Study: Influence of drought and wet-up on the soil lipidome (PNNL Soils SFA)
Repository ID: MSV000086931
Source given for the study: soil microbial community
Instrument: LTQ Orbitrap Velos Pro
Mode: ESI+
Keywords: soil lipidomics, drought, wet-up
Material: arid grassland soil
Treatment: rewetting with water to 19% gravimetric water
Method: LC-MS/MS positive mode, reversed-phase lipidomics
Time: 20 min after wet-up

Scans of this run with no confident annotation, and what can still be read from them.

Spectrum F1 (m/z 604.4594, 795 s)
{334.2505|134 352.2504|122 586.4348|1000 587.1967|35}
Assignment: Composition C33H66NO6S+; not identified further. A better scan would help confirm this. Some main peaks are unassigned, so the spectrum may be mixed.

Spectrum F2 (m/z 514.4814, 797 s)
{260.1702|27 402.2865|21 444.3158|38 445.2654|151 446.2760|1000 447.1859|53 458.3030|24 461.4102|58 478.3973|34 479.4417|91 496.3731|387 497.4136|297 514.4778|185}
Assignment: Best ion formula, uncertain: C31H64NO4+. A better scan would help confirm this. Some main peaks are unassigned, so the spectrum may be mixed.

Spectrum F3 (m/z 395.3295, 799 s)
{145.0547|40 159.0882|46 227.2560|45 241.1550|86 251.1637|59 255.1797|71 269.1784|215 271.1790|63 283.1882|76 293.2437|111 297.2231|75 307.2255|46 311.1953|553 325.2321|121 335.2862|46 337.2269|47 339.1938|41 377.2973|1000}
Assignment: Composition C28H43O+; not identified further. A better scan would help confirm this. Some main peaks are unassigned, so the spectrum may be mixed.

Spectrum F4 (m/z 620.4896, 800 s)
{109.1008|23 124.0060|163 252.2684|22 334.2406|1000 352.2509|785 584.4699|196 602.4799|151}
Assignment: Tentatively Sulfobacin A, CC(C)CCCCCCCCCCCC(O)CC(=O)NC(CS(=O)(=O)O)C(O)CCCCCCCCCCCC(C)C or a related isomer (C34H69NO6S, [M+H]+).
Peak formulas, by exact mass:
- 602.4799 C34H68NO5S+ loss of H2O
- 584.4699 C34H66NO4S+ loss of 2 H2O
- 352.2509 C17H38NO4S+
- 334.2406 C17H36NO3S+
- 124.0060 C2H6NO3S+
Ranked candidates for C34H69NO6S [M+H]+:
- Sulfobacin A, CC(C)CCCCCCCCCCCC(O)CC(=O)NC(CS(=O)(=O)O)C(O)CCCCCCCCCCCC(C)C 0.53
- CCCCCCCCCCCCCCCC(O)C(=O)NC(CS(=O)(=O)O)C(O)CCCCCCCCCCCCCC 0.09
- none of these 0.38

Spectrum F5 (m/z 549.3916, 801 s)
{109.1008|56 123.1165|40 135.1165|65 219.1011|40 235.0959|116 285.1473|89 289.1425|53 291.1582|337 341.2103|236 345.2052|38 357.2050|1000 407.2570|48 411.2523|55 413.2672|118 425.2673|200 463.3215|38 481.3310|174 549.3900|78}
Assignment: Best ion formula, uncertain: C36H53O4+.
Peak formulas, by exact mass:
- 549.3900 C36H53O4+ (precursor)
- 481.3310 C31H45O4+ loss of C5H8
- 425.2673 C27H37O4+
- 413.2672 C26H37O4+
- 411.2523 C26H35O4+
- 407.2570 C27H35O3+
- 357.2050 C22H29O4+
- 341.2103 C22H29O3+
- 291.1582 C17H23O4+
- 289.1425 C17H21O4+
- 285.1473 C18H21O3+
- 235.0959 C13H15O4+
- 219.1011 C13H15O3+
- 135.1165 C10H15+
- 109.1008 C8H13+

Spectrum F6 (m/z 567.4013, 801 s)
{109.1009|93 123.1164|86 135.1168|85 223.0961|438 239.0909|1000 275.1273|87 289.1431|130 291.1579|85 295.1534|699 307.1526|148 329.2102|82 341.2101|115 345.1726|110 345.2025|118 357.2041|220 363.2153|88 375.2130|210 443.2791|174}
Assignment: Tentatively Furoadhyperforin B, CCC(C)C(=O)C12C(=O)C3=C(OC(C(C)(C)O)C3)C(CC=C(C)C)(CC(CC=C(C)C)C1(C)CCC=C(C)C)C2=O or a related isomer (C36H54O5, [M+H]+).
Peak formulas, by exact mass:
- 443.2791 C27H39O5+
- 363.2153 C21H31O5+
- 357.2041 C22H29O4+
- 341.2101 C22H29O3+
- 329.2102 C21H29O3+
- 307.1526 C17H23O5+
- 295.1534 C16H23O5+
- 291.1579 C17H23O4+
- 289.1431 C17H21O4+
- 275.1273 C16H19O4+
- 239.0909 C12H15O5+
- 223.0961 C12H15O4+
- 135.1168 C10H15+
- 123.1164 C9H15+
- 109.1009 C8H13+

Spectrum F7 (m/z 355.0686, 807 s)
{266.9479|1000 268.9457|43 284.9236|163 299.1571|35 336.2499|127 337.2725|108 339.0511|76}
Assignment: Reads as siloxane background ion. A better scan would help confirm this.

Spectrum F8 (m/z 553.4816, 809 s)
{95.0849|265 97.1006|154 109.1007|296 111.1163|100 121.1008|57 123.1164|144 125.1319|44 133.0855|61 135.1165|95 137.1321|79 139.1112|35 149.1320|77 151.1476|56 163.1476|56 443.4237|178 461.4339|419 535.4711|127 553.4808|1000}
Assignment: Best ion formula, uncertain: C34H65O5+.
Peak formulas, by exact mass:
- 553.4808 C34H65O5+ (precursor)
- 535.4711 C34H63O4+ loss of H2O
- 461.4339 C31H57O2+ loss of C3H8O3
- 443.4237 C31H55O+
- 163.1476 C12H19+
- 151.1476 C11H19+
- 149.1320 C11H17+
- 139.1112 C9H15O+
- 137.1321 C10H17+
- 135.1165 C10H15+
- 125.1319 C9H17+
- 123.1164 C9H15+
- 121.1008 C9H13+
- 111.1163 C8H15+
- 109.1007 C8H13+
- 97.1006 C7H13+
- 95.0849 C7H11+

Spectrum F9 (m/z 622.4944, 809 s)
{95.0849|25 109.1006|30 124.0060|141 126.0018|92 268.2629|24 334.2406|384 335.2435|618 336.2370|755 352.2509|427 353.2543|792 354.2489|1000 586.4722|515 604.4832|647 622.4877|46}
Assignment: Neutral losses: H2O to 604.4832, 2 H2O to 586.4722. No confident formula. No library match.

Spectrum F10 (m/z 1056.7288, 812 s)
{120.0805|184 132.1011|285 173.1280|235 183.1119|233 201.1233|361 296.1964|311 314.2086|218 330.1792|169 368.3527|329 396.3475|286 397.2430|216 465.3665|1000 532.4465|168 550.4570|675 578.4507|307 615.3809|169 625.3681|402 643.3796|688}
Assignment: Low-mass fragments fit 173.1280 C8H17N2O2+, 120.0805 C8H10N+. Possible markers: 120.0805 (phenylalanine immonium). No confident formula. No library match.

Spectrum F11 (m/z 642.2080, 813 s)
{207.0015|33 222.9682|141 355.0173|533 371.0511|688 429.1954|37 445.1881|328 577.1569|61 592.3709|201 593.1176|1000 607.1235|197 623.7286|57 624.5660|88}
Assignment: Reads as siloxane background ion. A better scan would help confirm this.

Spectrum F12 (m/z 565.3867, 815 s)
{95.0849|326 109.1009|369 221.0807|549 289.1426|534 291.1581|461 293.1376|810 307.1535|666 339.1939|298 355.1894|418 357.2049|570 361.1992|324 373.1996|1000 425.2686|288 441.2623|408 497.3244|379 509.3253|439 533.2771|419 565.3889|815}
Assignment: Likely formula C36H52O5 ([M+H]+, ion C36H53O5+). Class: Prenol lipids.
Peak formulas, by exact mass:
- 565.3889 C36H53O5+ (precursor)
- 509.3253 C32H45O5+ loss of C4H8
- 497.3244 C31H45O5+ loss of C5H8
- 441.2623 C27H37O5+
- 425.2686 C27H37O4+
- 373.1996 C22H29O5+
- 361.1992 C21H29O5+
- 357.2049 C22H29O4+
- 355.1894 C22H27O4+
- 339.1939 C22H27O3+
- 307.1535 C17H23O5+
- 293.1376 C16H21O5+
- 291.1581 C17H23O4+
- 289.1426 C17H21O4+
- 221.0807 C12H13O4+
- 109.1009 C8H13+
- 95.0849 C7H11+
Ranked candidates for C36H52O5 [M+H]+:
- CCC(C)C(=O)C12C(=O)C3=C(OC(C)(C)C4OC34)C(CC=C(C)C)(CC(CC=C(C)C)C1(C)CCC=C(C)C)C2=O (in silico) 0.10
- CCC(C)C(=O)C12C(=O)C3(CC=C(C)CCC=C(C)C)CC(C(C4OC4(C)C)C(CC=C(C)C)(C3=O)C1=O)C2(C)C 0.04
- none of these 0.86

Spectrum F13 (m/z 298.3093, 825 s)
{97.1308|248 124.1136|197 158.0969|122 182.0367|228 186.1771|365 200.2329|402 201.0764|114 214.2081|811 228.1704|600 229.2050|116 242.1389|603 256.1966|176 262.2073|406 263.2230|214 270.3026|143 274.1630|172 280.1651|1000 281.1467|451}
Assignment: Best ion formula, uncertain: C19H40NO+.

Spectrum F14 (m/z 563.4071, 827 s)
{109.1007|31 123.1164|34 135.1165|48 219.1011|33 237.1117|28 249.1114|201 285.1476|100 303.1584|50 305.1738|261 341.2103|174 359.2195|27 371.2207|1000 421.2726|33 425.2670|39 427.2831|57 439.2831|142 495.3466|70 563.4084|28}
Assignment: Candidate ion formulas, none certain: C37H55O4+ 0.82. Under C37H55O4+: main product ions: 495.3466 C32H47O4+, 439.2831 C28H39O4+, 427.2831 C27H39O4+, 371.2207 C23H31O4+, 341.2103 C22H29O3+, 305.1738 C18H25O4+, 303.1584 C18H23O4+, 285.1476 C18H21O3+, 249.1114 C14H17O4+, 135.1165 C10H15+. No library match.

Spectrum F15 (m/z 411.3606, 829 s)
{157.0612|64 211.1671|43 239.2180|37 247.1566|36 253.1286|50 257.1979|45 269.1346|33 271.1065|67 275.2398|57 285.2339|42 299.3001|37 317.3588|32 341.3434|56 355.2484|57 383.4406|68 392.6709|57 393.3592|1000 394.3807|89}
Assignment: Best ion formula, uncertain: C29H47O+. A better scan would help confirm this. Some main peaks are unassigned, so the spectrum may be mixed.

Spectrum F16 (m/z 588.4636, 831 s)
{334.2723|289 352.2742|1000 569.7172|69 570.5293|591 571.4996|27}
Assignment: Composition C33H66NO5S+; not identified further. A better scan would help confirm this. Some main peaks are unassigned, so the spectrum may be mixed.

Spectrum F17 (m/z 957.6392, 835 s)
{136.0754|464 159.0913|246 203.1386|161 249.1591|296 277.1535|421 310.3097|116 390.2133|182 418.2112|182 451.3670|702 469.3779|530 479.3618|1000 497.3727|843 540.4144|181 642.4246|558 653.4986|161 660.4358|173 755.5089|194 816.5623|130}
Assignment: Low-mass fragments fit 159.0913 C10H11N2+, 136.0754 C8H10NO+. Possible markers: 159.0913 (tryptophan immonium), 136.0754 (tyrosine immonium). No confident formula. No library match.

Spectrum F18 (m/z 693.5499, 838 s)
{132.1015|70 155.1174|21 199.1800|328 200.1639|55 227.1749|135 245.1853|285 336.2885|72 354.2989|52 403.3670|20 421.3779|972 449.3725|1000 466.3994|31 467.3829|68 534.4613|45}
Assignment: Low-mass fragments fit 132.1015 C6H14NO2+. Candidate ion formulas, none certain: C37H78N2O7P+ 0.09. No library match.

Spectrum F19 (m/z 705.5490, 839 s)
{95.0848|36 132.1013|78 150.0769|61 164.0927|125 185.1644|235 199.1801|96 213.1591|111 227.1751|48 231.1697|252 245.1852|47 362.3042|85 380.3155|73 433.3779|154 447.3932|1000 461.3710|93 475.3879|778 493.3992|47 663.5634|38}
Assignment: Low-mass fragments fit 164.0927 C7H10N5+, 150.0769 C6H8N5+, 132.1013 C6H14NO2+. No confident formula. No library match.

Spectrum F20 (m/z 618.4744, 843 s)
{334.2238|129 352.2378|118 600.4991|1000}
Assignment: Composition C34H68NO6S+; not identified further. A better scan would help confirm this. Some main peaks are unassigned, so the spectrum may be mixed.

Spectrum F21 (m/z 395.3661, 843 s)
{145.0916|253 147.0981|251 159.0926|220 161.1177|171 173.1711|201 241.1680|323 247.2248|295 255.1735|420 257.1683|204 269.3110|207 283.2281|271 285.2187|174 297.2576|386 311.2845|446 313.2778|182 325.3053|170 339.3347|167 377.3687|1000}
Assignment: Best ion formula, uncertain: C29H47+. A better scan would help confirm this. Some main peaks are unassigned, so the spectrum may be mixed.

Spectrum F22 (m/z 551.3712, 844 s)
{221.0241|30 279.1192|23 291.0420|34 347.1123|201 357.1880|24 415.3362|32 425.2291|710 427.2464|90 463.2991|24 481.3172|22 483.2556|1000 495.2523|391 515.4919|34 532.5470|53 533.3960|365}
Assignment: Best ion formula, uncertain: C35H51O5+. A better scan would help confirm this. Some main peaks are unassigned, so the spectrum may be mixed.

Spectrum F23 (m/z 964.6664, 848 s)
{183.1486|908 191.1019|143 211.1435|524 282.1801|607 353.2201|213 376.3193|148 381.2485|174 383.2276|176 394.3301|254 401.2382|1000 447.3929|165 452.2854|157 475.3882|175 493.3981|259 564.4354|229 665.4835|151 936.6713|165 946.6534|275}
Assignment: Likely Peptidolipin NA, CCCCCCCCCCCCCCCCCC1CC(=O)NC(C(C)O)C(=O)NC(C(C)C)C(=O)NC(C)C(=O)N2CCCC2C(=O)NC(C(C)CC)C(=O)NC(C)C(=O)NC(C(C)O)C(=O)O1 or a close isomer (C50H89N7O11, [M+H]+).
Peak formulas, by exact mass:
- 946.6534 C50H88N7O10+ loss of H2O
- 936.6713 C49H90N7O10+ loss of CO
- 475.3882 C29H51N2O3+
- 447.3929 C28H51N2O2+
- 394.3301 C24H44NO3+
- 376.3193 C24H42NO2+
- 353.2201 C22H29N2O2+
- 282.1801 C14H24N3O3+
- 211.1435 C11H19N2O2+
- 191.1019 C7H15N2O4+
- 183.1486 C10H19N2O+
Ranked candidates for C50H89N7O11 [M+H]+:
- Peptidolipin NA, CCCCCCCCCCCCCCCCCC1CC(=O)NC(C(C)O)C(=O)NC(C(C)C)C(=O)NC(C)C(=O)N2CCCC2C(=O)NC(C(C)CC)C(=O)NC(C)C(=O)NC(C(C)O)C(=O)O1 0.75
- none of these 0.25

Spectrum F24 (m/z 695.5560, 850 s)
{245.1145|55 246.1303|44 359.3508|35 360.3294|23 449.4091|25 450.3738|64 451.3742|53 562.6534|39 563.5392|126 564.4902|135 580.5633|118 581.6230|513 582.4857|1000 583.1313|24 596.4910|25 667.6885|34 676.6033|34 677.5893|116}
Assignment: Reads as inorganic or metal-containing ion. A better scan would help confirm this.

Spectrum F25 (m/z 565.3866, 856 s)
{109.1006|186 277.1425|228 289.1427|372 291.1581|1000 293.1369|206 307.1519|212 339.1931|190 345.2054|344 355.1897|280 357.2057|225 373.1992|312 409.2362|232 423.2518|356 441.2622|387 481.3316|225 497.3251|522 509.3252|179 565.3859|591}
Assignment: Likely formula C36H52O5 ([M+H]+, ion C36H53O5+). Class: Prenol lipids.
Peak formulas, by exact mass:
- 565.3859 C36H53O5+ (precursor)
- 509.3252 C32H45O5+ loss of C4H8
- 497.3251 C31H45O5+ loss of C5H8
- 481.3316 C31H45O4+ loss of C5H8O
- 441.2622 C27H37O5+
- 423.2518 C27H35O4+
- 409.2362 C26H33O4+
- 373.1992 C22H29O5+
- 357.2057 C22H29O4+
- 355.1897 C22H27O4+
- 345.2054 C21H29O4+
- 339.1931 C22H27O3+
- 307.1519 C17H23O5+
- 293.1369 C16H21O5+
- 291.1581 C17H23O4+
- 289.1427 C17H21O4+
- 277.1425 C16H21O4+
- 109.1006 C8H13+
